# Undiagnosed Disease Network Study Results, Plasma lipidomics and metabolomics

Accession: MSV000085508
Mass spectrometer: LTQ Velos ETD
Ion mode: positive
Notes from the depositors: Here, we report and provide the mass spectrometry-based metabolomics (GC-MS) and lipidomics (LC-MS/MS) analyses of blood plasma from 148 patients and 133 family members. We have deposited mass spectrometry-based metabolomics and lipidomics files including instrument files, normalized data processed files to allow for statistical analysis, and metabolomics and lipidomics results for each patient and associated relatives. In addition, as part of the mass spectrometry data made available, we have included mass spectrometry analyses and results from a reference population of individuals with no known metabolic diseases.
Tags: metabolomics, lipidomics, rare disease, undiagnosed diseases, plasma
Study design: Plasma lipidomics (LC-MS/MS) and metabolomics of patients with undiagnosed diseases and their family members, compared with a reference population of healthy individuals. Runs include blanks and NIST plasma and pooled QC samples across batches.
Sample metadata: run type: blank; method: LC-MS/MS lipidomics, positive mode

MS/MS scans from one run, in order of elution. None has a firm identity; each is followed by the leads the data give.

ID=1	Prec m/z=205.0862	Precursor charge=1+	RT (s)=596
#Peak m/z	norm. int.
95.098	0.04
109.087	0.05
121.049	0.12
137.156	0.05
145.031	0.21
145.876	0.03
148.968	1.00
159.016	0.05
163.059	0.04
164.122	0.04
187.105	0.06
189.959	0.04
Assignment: Best ion formula, uncertain: C12H13O3+. A better scan would help confirm this. Much of the strong signal is not assigned to this ion.

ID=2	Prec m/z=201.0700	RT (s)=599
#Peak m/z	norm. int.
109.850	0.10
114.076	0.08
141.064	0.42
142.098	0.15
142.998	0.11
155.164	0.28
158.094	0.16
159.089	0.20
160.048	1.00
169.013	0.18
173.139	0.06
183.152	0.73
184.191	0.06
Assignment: Not annotated.

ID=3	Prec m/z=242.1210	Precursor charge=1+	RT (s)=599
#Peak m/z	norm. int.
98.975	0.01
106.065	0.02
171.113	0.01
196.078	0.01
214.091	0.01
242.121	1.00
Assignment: Best ion formula, uncertain: C12H20NO2S+. A better scan would help confirm this. Estimated probability 0.64.
Fragment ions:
106.065: C7H8N+
196.078: C10H14NOS+
214.091: C10H16NO2S+
242.121: C12H20NO2S+ (precursor)

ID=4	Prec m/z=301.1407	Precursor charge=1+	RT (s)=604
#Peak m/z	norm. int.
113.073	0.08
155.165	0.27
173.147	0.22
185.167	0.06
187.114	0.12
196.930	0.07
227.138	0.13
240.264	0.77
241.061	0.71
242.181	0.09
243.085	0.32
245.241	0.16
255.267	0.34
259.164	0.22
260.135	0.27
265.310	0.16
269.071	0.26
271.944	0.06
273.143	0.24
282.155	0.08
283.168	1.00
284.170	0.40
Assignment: Ion formula C16H22NaO4+; adduct and structure open. This ion alone may not settle the call. Much of the strong signal is not assigned to this ion.

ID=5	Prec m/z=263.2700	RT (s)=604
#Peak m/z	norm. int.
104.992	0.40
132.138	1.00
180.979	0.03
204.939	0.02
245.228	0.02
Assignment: Best ion formula, uncertain: C14H35N2O2+. A better scan would help confirm this. Estimated probability 0.71.
Fragment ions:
132.138: C7H18NO+

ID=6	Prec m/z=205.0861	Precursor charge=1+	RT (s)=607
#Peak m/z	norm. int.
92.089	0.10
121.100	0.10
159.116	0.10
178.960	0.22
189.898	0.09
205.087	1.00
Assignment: Best ion formula, uncertain: C12H13O3+. A better scan would help confirm this.

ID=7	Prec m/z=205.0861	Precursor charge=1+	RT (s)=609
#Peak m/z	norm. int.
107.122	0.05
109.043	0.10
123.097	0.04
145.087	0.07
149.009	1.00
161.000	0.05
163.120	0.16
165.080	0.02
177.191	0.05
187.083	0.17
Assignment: Best ion formula, uncertain: C12H13O3+. A better scan would help confirm this. Much of the strong signal is not assigned to this ion.

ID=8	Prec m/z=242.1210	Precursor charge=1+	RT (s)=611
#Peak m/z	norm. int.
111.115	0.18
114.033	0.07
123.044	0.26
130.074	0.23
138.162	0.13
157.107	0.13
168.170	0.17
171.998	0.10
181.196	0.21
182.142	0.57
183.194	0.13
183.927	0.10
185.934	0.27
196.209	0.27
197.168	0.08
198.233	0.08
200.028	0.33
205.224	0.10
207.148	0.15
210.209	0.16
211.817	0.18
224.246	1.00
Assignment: Best ion formula, uncertain: C12H20NO2S+. A better scan would help confirm this. Much of the strong signal is not assigned to this ion.

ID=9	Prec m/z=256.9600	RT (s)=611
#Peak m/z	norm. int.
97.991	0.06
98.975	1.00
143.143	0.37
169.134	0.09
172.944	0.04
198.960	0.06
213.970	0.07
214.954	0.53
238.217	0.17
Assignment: Reads as inorganic or metal-containing ion. Estimated probability 0.80.

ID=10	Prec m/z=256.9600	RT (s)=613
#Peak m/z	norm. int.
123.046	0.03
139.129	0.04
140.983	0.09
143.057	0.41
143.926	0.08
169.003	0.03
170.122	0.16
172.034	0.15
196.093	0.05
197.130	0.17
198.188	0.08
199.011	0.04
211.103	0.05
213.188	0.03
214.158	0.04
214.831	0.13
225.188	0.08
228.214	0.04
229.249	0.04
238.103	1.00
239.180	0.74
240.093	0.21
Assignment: Reads as inorganic or metal-containing ion. A better scan would help confirm this. Estimated probability 0.78.

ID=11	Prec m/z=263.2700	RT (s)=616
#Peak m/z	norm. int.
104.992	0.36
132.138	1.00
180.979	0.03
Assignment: Best ion formula, uncertain: C14H35N2O2+. A better scan would help confirm this. Estimated probability 0.70.
Fragment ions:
132.138: C7H18NO+

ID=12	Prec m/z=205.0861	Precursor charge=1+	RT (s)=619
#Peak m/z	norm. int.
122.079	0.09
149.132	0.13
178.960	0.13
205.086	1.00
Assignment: Best ion formula, uncertain: C12H13O3+. A better scan would help confirm this.

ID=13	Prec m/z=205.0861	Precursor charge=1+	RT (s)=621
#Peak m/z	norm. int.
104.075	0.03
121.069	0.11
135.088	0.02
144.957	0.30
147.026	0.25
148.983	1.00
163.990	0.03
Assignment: Best ion formula, uncertain: C12H13O3+. A better scan would help confirm this. Much of the strong signal is not assigned to this ion.

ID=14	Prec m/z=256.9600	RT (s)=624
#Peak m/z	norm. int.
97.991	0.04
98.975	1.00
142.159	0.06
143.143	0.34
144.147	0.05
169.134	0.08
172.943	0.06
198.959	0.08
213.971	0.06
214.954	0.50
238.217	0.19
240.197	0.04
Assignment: Reads as inorganic or metal-containing ion. Estimated probability 0.80.

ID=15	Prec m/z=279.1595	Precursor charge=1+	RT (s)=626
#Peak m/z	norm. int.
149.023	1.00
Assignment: Ion C16H23O4+, likely [M+H]+ of C16H22O4; structure open. Likely class: Benzene and substituted derivatives. A better scan would help confirm this. Estimated probability 0.79.
Ranked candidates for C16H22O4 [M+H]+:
Dibutyl phthalate, CCCCOC(=O)c1ccccc1C(=O)OCCCC, p=29%
Octyl hydrogen phthalate, CCCCCCCCOC(=O)c1ccccc1C(=O)O, p=5%
Diisobutyl phthalate, CC(C)COC(=O)c1ccccc1C(=O)OCC(C)C, p=4%
none of these, p=62%
Fragment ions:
149.023: C8H5O3+

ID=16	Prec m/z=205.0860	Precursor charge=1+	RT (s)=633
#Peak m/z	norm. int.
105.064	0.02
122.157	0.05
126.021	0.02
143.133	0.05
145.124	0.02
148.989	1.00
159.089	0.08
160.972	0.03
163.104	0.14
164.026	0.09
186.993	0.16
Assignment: Best ion formula, uncertain: C12H13O3+. A better scan would help confirm this. Much of the strong signal is not assigned to this ion.

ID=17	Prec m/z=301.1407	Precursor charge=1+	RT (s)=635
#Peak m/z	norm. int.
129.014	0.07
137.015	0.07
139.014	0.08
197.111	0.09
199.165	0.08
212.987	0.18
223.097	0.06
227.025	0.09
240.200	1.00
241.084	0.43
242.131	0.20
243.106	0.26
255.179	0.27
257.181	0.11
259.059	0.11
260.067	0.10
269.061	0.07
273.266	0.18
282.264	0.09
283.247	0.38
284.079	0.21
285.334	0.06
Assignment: Ion formula C16H22NaO4+; adduct and structure open. This ion alone may not settle the call. Much of the strong signal is not assigned to this ion.

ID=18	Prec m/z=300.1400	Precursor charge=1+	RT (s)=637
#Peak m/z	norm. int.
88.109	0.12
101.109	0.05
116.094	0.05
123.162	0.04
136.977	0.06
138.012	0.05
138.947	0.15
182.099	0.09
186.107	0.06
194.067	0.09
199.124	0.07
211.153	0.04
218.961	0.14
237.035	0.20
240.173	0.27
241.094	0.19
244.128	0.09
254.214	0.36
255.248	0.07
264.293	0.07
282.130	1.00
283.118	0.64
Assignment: Best ion formula, uncertain: C10H18N7O4+.

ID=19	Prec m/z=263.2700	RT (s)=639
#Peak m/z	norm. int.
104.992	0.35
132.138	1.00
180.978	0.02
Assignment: Best ion formula, uncertain: C14H35N2O2+. A better scan would help confirm this. Estimated probability 0.70.
Fragment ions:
132.138: C7H18NO+

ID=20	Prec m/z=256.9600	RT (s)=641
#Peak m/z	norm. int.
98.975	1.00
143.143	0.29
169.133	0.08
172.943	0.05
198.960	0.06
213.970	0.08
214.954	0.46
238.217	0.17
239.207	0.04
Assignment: Reads as inorganic or metal-containing ion. Estimated probability 0.80.

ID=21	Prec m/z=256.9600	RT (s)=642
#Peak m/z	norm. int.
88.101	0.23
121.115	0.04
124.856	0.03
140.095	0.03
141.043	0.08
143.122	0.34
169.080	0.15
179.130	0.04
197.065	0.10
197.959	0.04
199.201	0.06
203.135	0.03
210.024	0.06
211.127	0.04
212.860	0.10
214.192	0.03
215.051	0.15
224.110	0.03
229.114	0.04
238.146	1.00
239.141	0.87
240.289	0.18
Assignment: Reads as inorganic or metal-containing ion. A better scan would help confirm this. Estimated probability 0.78.

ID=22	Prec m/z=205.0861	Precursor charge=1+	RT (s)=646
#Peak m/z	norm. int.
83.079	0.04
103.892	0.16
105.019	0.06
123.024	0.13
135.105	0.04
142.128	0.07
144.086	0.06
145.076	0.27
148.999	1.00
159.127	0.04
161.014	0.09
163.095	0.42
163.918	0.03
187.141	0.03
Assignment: Best ion formula, uncertain: C12H13O3+. A better scan would help confirm this. Much of the strong signal is not assigned to this ion.
